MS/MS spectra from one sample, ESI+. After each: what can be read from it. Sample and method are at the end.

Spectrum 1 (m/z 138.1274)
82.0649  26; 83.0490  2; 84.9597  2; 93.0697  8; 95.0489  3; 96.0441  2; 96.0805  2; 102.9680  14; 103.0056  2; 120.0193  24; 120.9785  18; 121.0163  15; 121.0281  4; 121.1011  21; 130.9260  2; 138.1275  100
Tentative composition C9H16N+.

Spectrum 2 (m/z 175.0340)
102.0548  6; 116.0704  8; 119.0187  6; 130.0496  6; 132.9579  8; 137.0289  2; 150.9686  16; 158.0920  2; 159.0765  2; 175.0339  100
Not annotated.

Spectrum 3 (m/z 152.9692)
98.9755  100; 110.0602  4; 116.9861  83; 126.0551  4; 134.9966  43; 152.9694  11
Reads as inorganic or metal-containing ion. (p = 0.80).

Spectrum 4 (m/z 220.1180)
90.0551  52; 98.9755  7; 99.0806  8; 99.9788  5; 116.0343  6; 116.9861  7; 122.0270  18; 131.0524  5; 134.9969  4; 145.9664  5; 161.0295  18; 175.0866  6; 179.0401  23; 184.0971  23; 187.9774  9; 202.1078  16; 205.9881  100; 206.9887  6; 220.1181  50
Likely formula C9H17NO5 ([M+H]+, ion C9H18NO5+). Some main peaks are unassigned, so the spectrum may be mixed.

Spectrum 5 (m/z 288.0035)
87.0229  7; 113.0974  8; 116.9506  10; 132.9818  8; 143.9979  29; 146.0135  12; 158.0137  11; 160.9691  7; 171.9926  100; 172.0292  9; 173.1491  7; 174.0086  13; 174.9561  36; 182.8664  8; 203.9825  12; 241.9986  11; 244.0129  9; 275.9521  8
Ranked ion formulas (unconfirmed): C6H12NO8P2+, score 0.50; C8H12KNO6P+, score 0.31. Losses from the precursor: CH2O2 to 241.9986.

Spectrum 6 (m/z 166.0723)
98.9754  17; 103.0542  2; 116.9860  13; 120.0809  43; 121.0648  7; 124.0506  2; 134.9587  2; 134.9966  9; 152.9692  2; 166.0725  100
Tentative composition C6H8N5O+. The call may need more than this one scan.

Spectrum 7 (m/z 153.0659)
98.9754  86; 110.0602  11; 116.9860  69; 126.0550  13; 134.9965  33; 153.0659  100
Tentative composition C7H9N2O2+. Some main peaks are unassigned, so the spectrum may be mixed.

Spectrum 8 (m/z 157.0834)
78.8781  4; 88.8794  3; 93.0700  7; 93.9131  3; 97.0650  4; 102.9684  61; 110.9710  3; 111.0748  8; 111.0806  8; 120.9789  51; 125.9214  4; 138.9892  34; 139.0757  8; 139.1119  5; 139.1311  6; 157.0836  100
No annotation.

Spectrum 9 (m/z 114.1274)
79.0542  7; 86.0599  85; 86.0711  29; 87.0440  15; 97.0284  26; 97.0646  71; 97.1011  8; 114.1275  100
Tentative composition C7H16N+.

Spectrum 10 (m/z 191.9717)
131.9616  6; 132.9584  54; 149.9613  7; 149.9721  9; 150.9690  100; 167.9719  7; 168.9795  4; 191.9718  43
Reads as inorganic or metal-containing ion. (p = 0.80).

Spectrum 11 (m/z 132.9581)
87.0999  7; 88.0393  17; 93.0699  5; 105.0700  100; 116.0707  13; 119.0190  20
Not annotated.

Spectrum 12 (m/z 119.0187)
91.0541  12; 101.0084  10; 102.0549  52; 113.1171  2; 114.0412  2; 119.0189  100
Losses from the precursor: H2O to 101.0084.

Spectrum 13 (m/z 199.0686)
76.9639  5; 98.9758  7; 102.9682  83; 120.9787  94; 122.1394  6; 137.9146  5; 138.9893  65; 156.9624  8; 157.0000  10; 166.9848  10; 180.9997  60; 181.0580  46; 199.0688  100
Composition C6H12N2NaO4+; not identified further. Another ion of the same compound would help confirm this. Some main peaks are unassigned, so the spectrum may be mixed.

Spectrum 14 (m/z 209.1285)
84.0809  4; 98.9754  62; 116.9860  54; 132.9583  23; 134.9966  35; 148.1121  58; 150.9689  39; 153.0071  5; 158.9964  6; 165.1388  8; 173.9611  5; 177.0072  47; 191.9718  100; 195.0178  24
Tentative composition C11H17N2O2+. The call may need more than this one scan. Some main peaks are unassigned, so the spectrum may be mixed.

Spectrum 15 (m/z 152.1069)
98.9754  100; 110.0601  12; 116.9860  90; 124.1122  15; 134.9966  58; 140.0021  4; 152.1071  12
Tentative composition C9H14NO+. Some main peaks are unassigned, so the spectrum may be mixed.

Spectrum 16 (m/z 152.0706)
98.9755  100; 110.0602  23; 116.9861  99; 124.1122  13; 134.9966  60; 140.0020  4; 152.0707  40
Likely formula C8H9NO2 ([M+H]+, ion C8H10NO2+). Some main peaks are unassigned, so the spectrum may be mixed.
